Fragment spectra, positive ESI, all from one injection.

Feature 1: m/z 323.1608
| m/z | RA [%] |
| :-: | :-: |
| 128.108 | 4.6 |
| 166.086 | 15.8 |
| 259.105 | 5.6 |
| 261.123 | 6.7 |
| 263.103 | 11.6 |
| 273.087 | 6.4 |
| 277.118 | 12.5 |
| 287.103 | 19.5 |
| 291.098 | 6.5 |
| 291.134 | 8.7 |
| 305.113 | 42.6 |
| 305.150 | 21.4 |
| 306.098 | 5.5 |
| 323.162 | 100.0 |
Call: Mass differences fit H2O to 305.150, CH4O to 291.134, C2H6O to 277.118. Retention time: 164 s.

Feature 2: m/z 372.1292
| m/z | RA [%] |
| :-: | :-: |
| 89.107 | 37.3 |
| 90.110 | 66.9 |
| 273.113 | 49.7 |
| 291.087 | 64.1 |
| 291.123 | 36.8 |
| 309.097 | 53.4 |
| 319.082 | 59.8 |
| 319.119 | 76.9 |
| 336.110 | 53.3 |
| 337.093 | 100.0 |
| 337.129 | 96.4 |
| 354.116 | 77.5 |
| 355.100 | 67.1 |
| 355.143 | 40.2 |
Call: The ion is C16H22NO9+. A better scan would help confirm this. Retention time: 166 s.

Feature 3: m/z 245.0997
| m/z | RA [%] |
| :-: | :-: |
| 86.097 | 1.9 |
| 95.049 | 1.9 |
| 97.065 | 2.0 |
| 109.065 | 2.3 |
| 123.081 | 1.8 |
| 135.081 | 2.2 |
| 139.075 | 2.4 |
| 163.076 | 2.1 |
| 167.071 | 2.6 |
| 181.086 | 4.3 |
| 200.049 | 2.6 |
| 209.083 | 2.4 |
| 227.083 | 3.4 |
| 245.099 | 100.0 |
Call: By mass alone: 135.081 C9H11O+, 109.065 C7H9O+, 95.049 C6H7O+, 86.097 C5H12N+. Commonly read as 86.097 (leucine or isoleucine immonium), though other structures fit. Retention time: 169 s.

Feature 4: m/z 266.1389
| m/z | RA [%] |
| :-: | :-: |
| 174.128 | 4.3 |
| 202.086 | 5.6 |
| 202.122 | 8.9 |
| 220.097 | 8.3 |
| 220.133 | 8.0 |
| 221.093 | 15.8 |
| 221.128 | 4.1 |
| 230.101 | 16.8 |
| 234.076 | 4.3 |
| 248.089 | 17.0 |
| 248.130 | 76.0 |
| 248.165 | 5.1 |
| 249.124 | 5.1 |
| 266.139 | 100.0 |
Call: Probably not a sample metabolite as such: calcium adduct ion, CaC11H25NO2Na+. Retention time: 170 s.

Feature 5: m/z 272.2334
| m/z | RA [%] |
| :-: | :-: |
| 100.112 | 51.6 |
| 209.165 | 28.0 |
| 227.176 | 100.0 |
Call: Tentative formulas, best first: C14H30N3O2+ (100% of fragment height). Top candidate: [M+H]+ of C14H29N3O2. Assuming C14H30N3O2+: fragments: 227.176 C12H23N2O2+, 209.165 C12H21N2O+, 100.112 C6H14N+. Mass differences fit C2H7N to 227.176. Retention time: 176 s.

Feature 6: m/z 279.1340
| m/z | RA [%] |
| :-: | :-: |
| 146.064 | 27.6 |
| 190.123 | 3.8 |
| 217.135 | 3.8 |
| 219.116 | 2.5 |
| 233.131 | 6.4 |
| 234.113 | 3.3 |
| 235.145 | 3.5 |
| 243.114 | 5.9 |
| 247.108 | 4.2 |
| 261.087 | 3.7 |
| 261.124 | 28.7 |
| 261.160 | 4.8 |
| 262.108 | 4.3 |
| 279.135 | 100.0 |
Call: Ion formula probably C14H19N2O4+. Retention time: 177 s.

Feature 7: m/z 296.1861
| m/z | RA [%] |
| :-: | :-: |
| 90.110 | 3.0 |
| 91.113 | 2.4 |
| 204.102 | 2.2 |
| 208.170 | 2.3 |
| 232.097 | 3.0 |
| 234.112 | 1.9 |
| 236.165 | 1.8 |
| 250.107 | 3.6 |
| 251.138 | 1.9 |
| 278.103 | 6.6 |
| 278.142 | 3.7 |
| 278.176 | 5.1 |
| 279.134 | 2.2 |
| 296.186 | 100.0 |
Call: Ion formula probably C16H26NO4+. Retention time: 182 s.

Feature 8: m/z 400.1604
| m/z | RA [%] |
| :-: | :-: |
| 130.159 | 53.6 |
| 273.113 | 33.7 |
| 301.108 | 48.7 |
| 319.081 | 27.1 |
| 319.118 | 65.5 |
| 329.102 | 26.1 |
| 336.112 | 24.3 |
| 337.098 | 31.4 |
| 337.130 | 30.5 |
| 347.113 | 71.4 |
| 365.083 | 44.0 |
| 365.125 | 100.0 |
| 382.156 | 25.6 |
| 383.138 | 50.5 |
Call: The ion is C18H26NO9+. Retention time: 184 s.
Peak formulas, by exact mass: 273.113: C16H17O4+ loss of C2H9NO5; 301.108: C17H17O5+ loss of CH9NO4; 319.081: C16H15O7+ loss of C2H11NO2; 319.118: C17H19O6+ loss of CH7NO3; 329.102: C18H17O6+ loss of H9NO3; 347.113: C18H19O7+ loss of 2 H2O + NH3

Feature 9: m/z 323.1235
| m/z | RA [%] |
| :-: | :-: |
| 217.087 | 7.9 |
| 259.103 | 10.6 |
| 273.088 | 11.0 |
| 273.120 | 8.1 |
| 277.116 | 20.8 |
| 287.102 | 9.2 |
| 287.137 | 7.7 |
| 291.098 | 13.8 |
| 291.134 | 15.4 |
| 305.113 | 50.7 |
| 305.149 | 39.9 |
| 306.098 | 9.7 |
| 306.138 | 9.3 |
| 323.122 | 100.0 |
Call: Ion formula probably C15H19N2O6+. Retention time: 185 s.
Peak formulas, by exact mass: 217.087: C13H13O3+ loss of C2H6N2O3; 273.088: C14H13N2O4+ loss of CH6O2; 287.102: C15H15N2O4+ loss of 2 H2O; 291.098: C14H15N2O5+ loss of CH4O; 305.113: C15H17N2O5+ loss of H2O; 306.098: C15H16NO6+ loss of NH3; 323.122: precursor

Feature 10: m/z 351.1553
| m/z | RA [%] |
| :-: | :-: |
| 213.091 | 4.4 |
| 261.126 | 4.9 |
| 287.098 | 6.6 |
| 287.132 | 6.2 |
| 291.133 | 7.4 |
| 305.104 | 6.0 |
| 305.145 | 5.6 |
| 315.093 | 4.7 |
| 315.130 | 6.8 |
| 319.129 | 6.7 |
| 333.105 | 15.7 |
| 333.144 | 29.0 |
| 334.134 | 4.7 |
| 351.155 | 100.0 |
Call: Ion formula probably C17H23N2O6+. This ion alone may not settle the call. Retention time: 193 s.

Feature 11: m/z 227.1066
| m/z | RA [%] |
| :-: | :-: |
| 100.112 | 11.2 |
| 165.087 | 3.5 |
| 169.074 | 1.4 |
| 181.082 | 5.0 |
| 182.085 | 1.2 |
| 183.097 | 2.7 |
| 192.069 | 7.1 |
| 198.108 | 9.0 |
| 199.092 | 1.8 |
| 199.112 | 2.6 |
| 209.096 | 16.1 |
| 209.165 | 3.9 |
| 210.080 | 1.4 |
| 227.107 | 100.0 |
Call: Ion formula probably C15H15O2+. The call may need more than this one scan. Retention time: 194 s.

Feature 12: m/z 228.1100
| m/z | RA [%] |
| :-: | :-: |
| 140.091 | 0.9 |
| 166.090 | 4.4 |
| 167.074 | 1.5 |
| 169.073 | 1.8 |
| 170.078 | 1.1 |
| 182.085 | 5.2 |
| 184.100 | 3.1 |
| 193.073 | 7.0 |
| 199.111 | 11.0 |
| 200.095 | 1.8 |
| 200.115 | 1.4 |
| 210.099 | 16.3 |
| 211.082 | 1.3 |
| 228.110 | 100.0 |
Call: Mass differences fit H2O to 210.099, H2O + NH3 to 193.073. Retention time: 195 s.

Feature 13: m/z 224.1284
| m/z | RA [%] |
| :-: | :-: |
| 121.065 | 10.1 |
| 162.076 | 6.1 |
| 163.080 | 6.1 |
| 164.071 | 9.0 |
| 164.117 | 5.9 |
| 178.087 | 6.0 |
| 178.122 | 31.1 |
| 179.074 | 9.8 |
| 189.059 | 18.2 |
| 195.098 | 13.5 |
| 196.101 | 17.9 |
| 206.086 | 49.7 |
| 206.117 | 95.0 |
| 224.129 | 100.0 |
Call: Ion formula probably C12H18NO3+. This ion alone may not settle the call. Retention time: 196 s.
Peak formulas, by exact mass: 121.065: C8H9O+ loss of C4H9NO2; 164.071: C9H10NO2+ loss of C3H8O; 178.087: C10H12NO2+ loss of C2H6O; 178.122: C11H16NO+ loss of CH2O2; 206.117: C12H16NO2+ loss of H2O; 224.129: precursor

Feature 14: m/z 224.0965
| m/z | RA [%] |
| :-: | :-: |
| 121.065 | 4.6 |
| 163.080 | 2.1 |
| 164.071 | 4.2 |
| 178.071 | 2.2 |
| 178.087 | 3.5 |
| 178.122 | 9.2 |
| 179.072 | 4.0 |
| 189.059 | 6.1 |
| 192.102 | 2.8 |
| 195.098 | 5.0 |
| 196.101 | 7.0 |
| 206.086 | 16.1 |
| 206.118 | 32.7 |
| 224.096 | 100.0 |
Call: Mass differences fit H2O to 206.086, CO to 196.101, H2O + NH3 to 189.059. Retention time: 197 s.

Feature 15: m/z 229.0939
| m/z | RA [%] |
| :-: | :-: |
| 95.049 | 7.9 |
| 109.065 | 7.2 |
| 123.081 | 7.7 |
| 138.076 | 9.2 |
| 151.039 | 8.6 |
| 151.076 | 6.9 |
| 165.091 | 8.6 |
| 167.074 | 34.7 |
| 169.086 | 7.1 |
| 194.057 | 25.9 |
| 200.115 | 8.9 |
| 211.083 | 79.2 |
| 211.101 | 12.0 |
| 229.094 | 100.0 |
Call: Mass differences fit H2O to 211.083, H2O + NH3 to 194.057. By mass alone: 165.091 C10H13O2+, 151.076 C9H11O2+, 109.065 C7H9O+, 95.049 C6H7O+. Retention time: 200 s.

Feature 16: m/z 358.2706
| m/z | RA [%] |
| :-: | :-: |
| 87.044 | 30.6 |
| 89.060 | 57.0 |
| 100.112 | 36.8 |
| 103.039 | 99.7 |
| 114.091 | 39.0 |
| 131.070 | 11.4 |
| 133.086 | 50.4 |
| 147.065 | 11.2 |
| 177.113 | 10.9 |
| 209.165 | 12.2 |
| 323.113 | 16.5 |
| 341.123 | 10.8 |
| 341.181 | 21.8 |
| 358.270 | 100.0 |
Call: Tentatively 6-[6-(6-aminohexanoylamino)hexanoylamino]hexanoic acid, NCCCCCC(=O)NCCCCCC(=O)NCCCCCC(=O)O or a related isomer (C18H35N3O4, [M+H]+). Retention time: 201 s.
Candidates for C18H35N3O4 [M+H]+, with the chance of each: 0.27 6-[6-(6-aminohexanoylamino)hexanoylamino]hexanoic acid, NCCCCCC(=O)NCCCCCC(=O)NCCCCCC(=O)O; 0.73 other
Peak formulas, by exact mass: 87.044: C4H7O2+; 100.112: C6H14N+; 103.039: C4H7O3+; 114.091: C6H12NO+; 131.070: C6H11O3+; 147.065: C6H11O4+; 209.165: C12H21N2O+ loss of C6H15NO3; 358.270: precursor

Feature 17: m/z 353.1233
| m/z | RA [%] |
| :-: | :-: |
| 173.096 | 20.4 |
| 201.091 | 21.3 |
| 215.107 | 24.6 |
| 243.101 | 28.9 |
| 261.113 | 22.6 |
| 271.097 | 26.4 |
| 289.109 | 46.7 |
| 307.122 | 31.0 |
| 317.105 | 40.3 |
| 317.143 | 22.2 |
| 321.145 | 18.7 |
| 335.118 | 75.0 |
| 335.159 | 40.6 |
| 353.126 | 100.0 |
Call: Unknown. Retention time: 209 s.

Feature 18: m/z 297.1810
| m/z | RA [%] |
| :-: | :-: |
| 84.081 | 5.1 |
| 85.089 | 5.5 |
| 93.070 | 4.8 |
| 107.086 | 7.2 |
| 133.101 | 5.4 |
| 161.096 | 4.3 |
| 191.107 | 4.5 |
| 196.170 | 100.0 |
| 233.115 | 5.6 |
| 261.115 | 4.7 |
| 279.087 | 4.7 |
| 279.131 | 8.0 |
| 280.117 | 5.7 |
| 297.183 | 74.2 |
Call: Ion formula probably C15H25N2O4+. The call may need more than this one scan. Retention time: 210 s.
Peak formulas, by exact mass: 84.081: C5H10N+; 93.070: C7H9+; 107.086: C8H11+ loss of C7H14N2O4; 133.101: C10H13+ loss of C5H12N2O4; 161.096: C11H13O+ loss of C4H12N2O3; 191.107: C12H15O2+ loss of C3H10N2O2; 196.170: C12H22NO+ loss of C3H3NO3; 297.183: precursor

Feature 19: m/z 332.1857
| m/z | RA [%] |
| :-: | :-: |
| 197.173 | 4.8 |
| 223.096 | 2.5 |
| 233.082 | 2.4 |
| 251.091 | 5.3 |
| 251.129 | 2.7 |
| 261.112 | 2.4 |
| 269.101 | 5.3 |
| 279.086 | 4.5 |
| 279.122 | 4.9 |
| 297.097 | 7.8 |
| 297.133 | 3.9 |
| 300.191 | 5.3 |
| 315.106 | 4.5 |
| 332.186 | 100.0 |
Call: Unknown. Retention time: 212 s.

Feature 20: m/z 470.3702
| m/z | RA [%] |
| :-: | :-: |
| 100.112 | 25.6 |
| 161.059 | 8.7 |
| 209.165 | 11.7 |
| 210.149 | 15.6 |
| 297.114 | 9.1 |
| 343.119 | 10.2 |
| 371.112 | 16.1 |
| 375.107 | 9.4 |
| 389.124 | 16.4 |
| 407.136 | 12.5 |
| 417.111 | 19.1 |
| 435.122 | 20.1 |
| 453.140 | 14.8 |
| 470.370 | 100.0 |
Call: Likely formula C24H47N5O4 ([M+H]+, ion C24H48N5O4+). Retention time: 215 s.

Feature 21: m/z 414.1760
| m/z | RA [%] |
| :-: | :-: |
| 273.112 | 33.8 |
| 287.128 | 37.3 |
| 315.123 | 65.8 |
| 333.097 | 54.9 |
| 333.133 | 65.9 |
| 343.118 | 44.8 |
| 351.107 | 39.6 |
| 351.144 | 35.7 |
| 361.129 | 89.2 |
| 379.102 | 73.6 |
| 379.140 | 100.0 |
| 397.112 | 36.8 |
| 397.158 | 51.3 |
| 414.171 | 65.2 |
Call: Mass differences fit H2O + NH3 to 379.140. Retention time: 215 s.

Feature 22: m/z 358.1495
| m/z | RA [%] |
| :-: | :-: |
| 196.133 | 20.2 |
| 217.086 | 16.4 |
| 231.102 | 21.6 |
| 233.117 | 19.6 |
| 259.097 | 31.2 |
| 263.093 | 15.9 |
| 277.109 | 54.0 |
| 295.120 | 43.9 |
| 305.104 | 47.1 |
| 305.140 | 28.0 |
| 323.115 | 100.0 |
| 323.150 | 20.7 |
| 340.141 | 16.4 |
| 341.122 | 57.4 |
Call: Ion formula probably C16H24NO8+. This ion alone may not settle the call. Retention time: 217 s.

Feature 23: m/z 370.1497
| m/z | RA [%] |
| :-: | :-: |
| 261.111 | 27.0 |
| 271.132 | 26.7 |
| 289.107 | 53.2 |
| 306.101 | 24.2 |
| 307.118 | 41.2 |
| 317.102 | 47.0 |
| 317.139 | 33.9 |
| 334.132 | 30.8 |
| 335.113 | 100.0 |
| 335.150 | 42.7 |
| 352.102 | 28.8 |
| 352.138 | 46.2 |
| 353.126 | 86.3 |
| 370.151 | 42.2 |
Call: The ion is C17H24NO8+. A better scan would help confirm this. Retention time: 220 s.
Peak formulas, by exact mass: 261.111: C15H17O4+ loss of C2H7NO4; 289.107: C16H17O5+ loss of CH7NO3; 307.118: C16H19O6+ loss of CH5NO2; 317.102: C17H17O6+ loss of 2 H2O + NH3; 335.113: C17H19O7+ loss of H2O + NH3; 370.151: precursor

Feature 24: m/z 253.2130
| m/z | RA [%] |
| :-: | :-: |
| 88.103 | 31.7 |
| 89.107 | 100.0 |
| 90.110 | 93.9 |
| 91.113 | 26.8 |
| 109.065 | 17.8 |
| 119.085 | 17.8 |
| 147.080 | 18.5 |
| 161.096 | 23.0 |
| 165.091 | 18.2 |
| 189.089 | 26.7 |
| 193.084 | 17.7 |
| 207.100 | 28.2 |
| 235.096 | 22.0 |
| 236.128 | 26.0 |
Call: No annotation. Retention time: 223 s.

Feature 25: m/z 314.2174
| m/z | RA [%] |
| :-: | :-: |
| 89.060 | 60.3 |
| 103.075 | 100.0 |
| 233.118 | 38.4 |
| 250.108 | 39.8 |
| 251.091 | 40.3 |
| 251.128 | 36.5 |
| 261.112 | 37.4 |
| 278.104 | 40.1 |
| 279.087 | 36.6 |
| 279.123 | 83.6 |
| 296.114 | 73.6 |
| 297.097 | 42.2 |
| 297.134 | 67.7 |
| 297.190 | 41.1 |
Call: Tentatively hexaethylene glycol monomethyl ether, COCCOCCOCCOCCOCCOCCO (C13H28O7, [M+NH4]+). Much of the strong signal is not assigned to this ion. Retention time: 223 s.

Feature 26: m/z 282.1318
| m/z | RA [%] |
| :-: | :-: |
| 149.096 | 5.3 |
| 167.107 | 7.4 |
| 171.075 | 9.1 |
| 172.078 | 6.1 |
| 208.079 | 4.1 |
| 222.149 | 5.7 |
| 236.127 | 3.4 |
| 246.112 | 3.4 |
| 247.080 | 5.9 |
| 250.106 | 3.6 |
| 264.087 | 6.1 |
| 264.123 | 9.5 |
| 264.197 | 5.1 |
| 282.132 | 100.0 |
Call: Ion formula probably C12H21NNaO5+. This ion alone may not settle the call. Retention time: 225 s.

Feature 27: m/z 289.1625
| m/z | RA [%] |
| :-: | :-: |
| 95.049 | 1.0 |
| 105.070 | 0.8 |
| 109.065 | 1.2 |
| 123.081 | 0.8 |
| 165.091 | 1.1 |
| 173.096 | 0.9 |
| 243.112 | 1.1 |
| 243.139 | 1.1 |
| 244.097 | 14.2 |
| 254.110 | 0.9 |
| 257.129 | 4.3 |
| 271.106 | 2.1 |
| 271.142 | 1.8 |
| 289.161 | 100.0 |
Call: Ion formula probably C12H26NaO6+. This ion alone may not settle the call. Retention time: 228 s.

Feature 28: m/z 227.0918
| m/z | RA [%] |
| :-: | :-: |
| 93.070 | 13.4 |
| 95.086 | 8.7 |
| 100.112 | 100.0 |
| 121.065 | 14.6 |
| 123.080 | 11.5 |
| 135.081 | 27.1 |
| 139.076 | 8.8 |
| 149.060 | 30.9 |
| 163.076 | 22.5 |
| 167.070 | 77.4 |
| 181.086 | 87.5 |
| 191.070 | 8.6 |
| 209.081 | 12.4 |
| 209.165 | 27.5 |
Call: Likely formula C11H14O5 ([M+H]+, ion C11H15O5+). Retention time: 232 s.
Peak formulas, by exact mass: 93.070: C7H9+ loss of C4H6O5; 95.086: C7H11+ loss of C4H4O5; 121.065: C8H9O+ loss of C3H6O4; 135.081: C9H11O+ loss of C2H4O4; 139.076: C8H11O2+ loss of C3H4O3; 149.060: C9H9O2+ loss of C2H6O3; 163.076: C10H11O2+ loss of CH2O2 + H2O; 167.070: C9H11O3+ loss of C2H4O2; 181.086: C10H13O3+ loss of CH2O2; 191.070: C11H11O3+ loss of 2 H2O; 209.081: C11H13O4+ loss of H2O

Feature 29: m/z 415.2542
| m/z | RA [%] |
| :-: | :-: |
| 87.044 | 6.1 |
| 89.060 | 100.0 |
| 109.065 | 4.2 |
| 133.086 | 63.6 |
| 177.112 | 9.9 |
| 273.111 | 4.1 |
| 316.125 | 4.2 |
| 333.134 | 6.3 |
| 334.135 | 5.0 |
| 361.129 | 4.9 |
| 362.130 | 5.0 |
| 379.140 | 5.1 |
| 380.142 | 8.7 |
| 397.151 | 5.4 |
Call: Likely Nonaethylene glycol, OCCOCCOCCOCCOCCOCCOCCOCCOCCO (C18H38O10, [M+H]+). Retention time: 233 s.
Candidates for C18H38O10 [M+H]+, with the chance of each: 0.84 Nonaethylene glycol, OCCOCCOCCOCCOCCOCCOCCOCCOCCO; 0.16 other
Peak formulas, by exact mass: 87.044: C4H7O2+; 89.060: C4H9O2+ (*CCOCCO); 109.065: C7H9O+; 133.086: C6H13O3+ (*CCOCCOCCO); 177.112: C8H17O4+ (*CCOCCOCCOCCO)

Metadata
Source given for the study: environmental samples
Instrument: Q Exactive
Time: initial
Extract: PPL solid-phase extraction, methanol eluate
Setting: dark incubation experiment
Material: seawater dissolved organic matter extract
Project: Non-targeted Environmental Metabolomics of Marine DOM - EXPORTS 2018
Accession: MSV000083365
